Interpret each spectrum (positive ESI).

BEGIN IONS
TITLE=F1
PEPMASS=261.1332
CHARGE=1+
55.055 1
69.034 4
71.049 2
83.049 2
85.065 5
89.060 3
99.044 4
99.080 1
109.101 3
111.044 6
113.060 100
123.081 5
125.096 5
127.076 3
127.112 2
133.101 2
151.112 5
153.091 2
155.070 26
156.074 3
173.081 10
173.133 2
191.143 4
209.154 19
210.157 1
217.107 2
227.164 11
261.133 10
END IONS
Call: Ion formula probably C12H21O6+. Retention time: 2.9 min.
Peak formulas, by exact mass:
m/z 261.133 C12H21O6+ precursor
m/z 173.081 C8H13O4+ loss of C4H8O2
m/z 155.070 C8H11O3+
m/z 151.112 C10H15O+
m/z 125.096 C8H13O+
m/z 123.081 C8H11O+
m/z 113.060 C6H9O2+
m/z 111.044 C6H7O2+
m/z 99.044 C5H7O2+
m/z 85.065 C5H9O+

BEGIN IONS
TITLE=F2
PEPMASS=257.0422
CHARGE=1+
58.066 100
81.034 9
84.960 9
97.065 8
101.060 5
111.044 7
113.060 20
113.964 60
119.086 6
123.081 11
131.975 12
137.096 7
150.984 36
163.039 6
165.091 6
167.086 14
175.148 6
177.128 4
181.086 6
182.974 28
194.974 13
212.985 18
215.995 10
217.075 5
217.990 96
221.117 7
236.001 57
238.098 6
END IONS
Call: By mass alone: 113.060 C6H9O2+, 111.044 C6H7O2+, 97.065 C6H9O+, 81.034 C5H5O+, 58.066 C3H8N+. Retention time: 2.9 min.

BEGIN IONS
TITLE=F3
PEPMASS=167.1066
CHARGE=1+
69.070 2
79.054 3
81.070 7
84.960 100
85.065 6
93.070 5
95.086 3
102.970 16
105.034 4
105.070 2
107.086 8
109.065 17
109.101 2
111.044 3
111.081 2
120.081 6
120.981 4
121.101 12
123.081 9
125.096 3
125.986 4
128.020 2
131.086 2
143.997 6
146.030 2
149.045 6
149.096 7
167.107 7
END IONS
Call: Ion C10H15O2+, likely [M+H]+ of C10H14O2; structure open. Much of the strong signal is not assigned to this ion. Retention time: 2.9 min.

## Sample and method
Sample metadata: a blank or control run
